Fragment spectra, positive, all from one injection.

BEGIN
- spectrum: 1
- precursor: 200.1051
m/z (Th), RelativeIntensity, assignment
106.064, 0.14, C7H8N+ (C6H6O lost)
107.071, 0.14, 
108.043, 0.18, C6H6NO+ (C7H8 lost)
109.051, 1.00, 
110.054, 0.05, 
185.080, 0.06, 
200.106, 0.34, C13H14NO+ (precursor)
END
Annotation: [M+H]+ of C13H13NO; a weak lead is 3-(4-methylanilino)phenol, Cc1ccc(Nc2cccc(O)c2)cc1 or something close to it. Likely class: Benzene and substituted derivatives. Confidence 0.51. Retention 5.7 min.

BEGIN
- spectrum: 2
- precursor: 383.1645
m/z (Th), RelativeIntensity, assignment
72.080, 0.23, 
93.068, 0.19, 
105.069, 0.15, 
107.085, 0.20, 
121.100, 0.40, 
135.078, 0.27, C7H12NaO+
149.095, 0.18, 
151.074, 0.50, 
161.131, 0.18, 
163.073, 0.56, C8H12NaO2+
163.111, 0.15, 
179.140, 0.15, C10H20NaO+
247.203, 0.16, 
257.188, 0.16, 
261.146, 0.24, 
275.196, 0.41, 
292.223, 0.30, 
321.163, 0.52, C16H26NaO5+ (CH2O3 lost)
323.143, 0.20, C15H24NaO6+ (C2H4O2 lost)
323.179, 0.23, 
346.270, 1.00, 
347.274, 0.24, 
350.301, 0.62, 
363.296, 0.80, 
364.298, 0.24, 
367.329, 0.31, 
381.183, 0.34, 
381.309, 0.17, 
END
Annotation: C17H28NaO8+; most likely C17H28O8 as [M+Na]+. No structure assigned. Likely class: Carboxylic acids and derivatives. A better scan would help confirm this. Confidence 0.83. Retention 5.9 min.
Ranked candidates for C17H28O8 [M+Na]+: 4,6,8-triacetyloxynonan-2-yl acetate, CC(=O)OC(C)CC(CC(CC(C)OC(C)=O)OC(C)=O)OC(C)=O: 0.20; [5-acetyloxy-3,3-bis(2-acetyloxyethyl)pentyl] acetate, CC(=O)OCCC(CCOC(C)=O)(CCOC(C)=O)CCOC(C)=O: 0.19; [(2R,3R,4R,5S)-3,4,5-triacetyloxynonan-2-yl] acetate, CCCCC(OC(C)=O)C(OC(C)=O)C(OC(C)=O)C(C)OC(C)=O: 0.07; something else: 0.54

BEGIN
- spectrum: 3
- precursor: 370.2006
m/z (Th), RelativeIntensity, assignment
86.005, 0.14, C3H4NS+
91.053, 0.06, C7H7+
95.085, 0.11, C7H11+
105.070, 0.11, C8H9+
116.069, 0.09, C5H10NO2+
119.084, 0.23, C9H11+
121.099, 0.10, C9H13+
131.015, 0.10, C5H7O2S+
132.010, 1.00, C4H6NO2S+
133.101, 0.10, C10H13+
134.007, 0.06, C7H4NS+
146.024, 0.11, 
147.114, 0.09, 
149.130, 0.06, 
160.041, 0.09, C9H6NO2+
161.129, 0.06, 
163.147, 0.08, C12H19+
189.163, 0.13, C14H21+
206.189, 0.06, C14H24N+
221.132, 0.13, C17H17+
264.176, 0.33, 
265.181, 0.10, 
309.165, 0.11, 
310.179, 0.63, 
311.182, 0.12, 
324.197, 0.41, C18H30NO2S+ (CH2O2 lost)
325.200, 0.06, 
370.203, 0.29, C19H32NO4S+ (precursor)
END
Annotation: C19H32NO4S+; most likely C19H31NO4S as [M+H]+. No structure assigned. Likely class: Carboxylic acids and derivatives. Confidence 0.85. Retention 5.8 min.

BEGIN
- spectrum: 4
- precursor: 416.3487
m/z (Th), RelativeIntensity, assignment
107.085, 0.01, C8H11+
114.088, 0.02, 
119.084, 0.01, C9H11+
121.100, 0.01, C9H13+
124.110, 0.01, C8H14N+
126.126, 0.03, C8H16N+
131.084, 0.02, C10H11+
133.101, 0.01, C10H13+
135.115, 0.02, C10H15+
147.116, 0.03, C11H15+
149.127, 0.02, 
151.109, 0.01, 
159.117, 0.02, C12H15+
161.131, 0.18, C12H17+
162.135, 0.05, 
163.038, 0.01, 
173.131, 0.02, C13H17+
199.146, 0.01, C15H19+
255.208, 0.13, C19H27+
256.213, 0.04, 
272.184, 0.01, 
273.219, 0.17, C19H29O+
274.221, 0.05, 
398.338, 0.16, C27H44NO+ (H2O lost)
399.340, 0.05, 
413.246, 0.02, 
414.252, 0.03, 
416.349, 1.00, C27H46NO2+ (precursor)
END
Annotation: [M+H]+ of C27H45NO2, probably Tomatidine, CC1CCC2(NC1)OC1CC3C4CCC5CC(O)CCC5(C)C4CCC3(C)C1C2C. Likely class: Steroids and steroid derivatives. Confidence 0.88. Retention 5.8 min.
Ranked candidates for C27H45NO2 [M+H]+: Tomatidine, CC1CCC2(NC1)OC1CC3C4CCC5CC(O)CCC5(C)C4CCC3(C)C1C2C: 0.88; something else: 0.12

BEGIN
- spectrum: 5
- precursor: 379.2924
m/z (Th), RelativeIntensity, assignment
72.080, 0.12, C4H10N+
81.068, 0.15, C6H9+
119.084, 0.12, C9H11+
129.070, 0.13, C10H9+
133.102, 0.15, C10H13+
135.079, 0.16, C9H11O+
147.080, 0.43, C10H11O+
151.074, 0.21, C9H11O2+
157.101, 0.17, C12H13+
161.095, 0.22, C11H13O+
163.074, 0.40, C10H11O2+
165.090, 0.11, C10H13O2+
171.115, 0.17, C13H15+
175.075, 0.40, C11H11O2+
175.110, 0.25, C12H15O+
185.094, 0.15, C13H13O+
189.089, 0.17, C12H13O2+
189.126, 0.13, C13H17O+
203.105, 0.17, C13H15O2+
227.178, 0.22, 
245.188, 0.42, 
255.172, 0.14, C13H23N2O3+
273.182, 0.37, 
290.210, 0.15, C18H28NO2+ (C4H11NO lost)
344.257, 1.00, C22H34NO2+ (H2O + NH3 lost)
345.259, 0.26, 
361.281, 0.92, C22H37N2O2+ (H2O lost)
362.285, 0.19, 
END
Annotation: C22H39N2O3+; most likely C22H38N2O3 as [M+H]+. No structure assigned. Confidence 0.77. Retention 5.5 min.

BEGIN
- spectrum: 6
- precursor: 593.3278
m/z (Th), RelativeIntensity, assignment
124.075, 0.06, C7H10NO+
180.100, 1.00, 
181.104, 0.11, 
303.168, 0.42, 
304.171, 0.08, 
343.163, 0.10, 
344.169, 0.07, 
468.244, 0.07, C26H34N3O5+
591.365, 0.05, 
END
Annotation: Tentative composition C33H45N4O6+. A better scan would help confirm this. Confidence 0.68. Retention 5.9 min.
Ranked candidates for C33H44N4O6 [M+H]+: Urobilinogen, CCC1=C(C)C(Cc2[nH]c(Cc3[nH]c(CC4NC(=O)C(C)=C4CC)c(C)c3CCC(=O)O)c(CCC(=O)O)c2C)NC1=O: 0.39; CCC1=C(C)C(Cc2[nH]c(Cc3[nH]c(CC4NC(=O)C(CC)=C4C)c(C)c3CCC(=O)O)c(CCC(=O)O)c2C)NC1=O: 0.04; something else: 0.57

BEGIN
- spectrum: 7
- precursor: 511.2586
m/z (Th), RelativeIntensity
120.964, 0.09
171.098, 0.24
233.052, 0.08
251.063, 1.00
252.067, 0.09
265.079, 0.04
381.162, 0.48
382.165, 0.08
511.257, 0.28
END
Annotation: Tentative composition C21H45NaO10P+. Retention 5.8 min.

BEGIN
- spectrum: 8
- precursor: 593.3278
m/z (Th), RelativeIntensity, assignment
124.074, 0.05, 
180.100, 1.00, 
181.103, 0.11, 
303.167, 0.41, 
304.171, 0.08, 
343.163, 0.07, 
344.169, 0.05, 
468.245, 0.05, C26H34N3O5+
END
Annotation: Tentative composition C33H45N4O6+. A better scan would help confirm this. Confidence 0.63. Retention 5.9 min.
Ranked candidates for C33H44N4O6 [M+H]+: Urobilinogen, CCC1=C(C)C(Cc2[nH]c(Cc3[nH]c(CC4NC(=O)C(C)=C4CC)c(C)c3CCC(=O)O)c(CCC(=O)O)c2C)NC1=O: 0.25; CCC1=C(C)C(Cc2[nH]c(Cc3[nH]c(CC4NC(=O)C(CC)=C4C)c(C)c3CCC(=O)O)c(CCC(=O)O)c2C)NC1=O: 0.08; something else: 0.67

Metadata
Sample origin: Homo sapiens
Mass spectrometer: maXis
Study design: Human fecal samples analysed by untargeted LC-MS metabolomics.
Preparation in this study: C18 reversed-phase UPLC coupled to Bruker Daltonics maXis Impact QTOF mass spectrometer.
Material: feces
Method: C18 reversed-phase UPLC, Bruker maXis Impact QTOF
Project: ONR - Human- QTOF
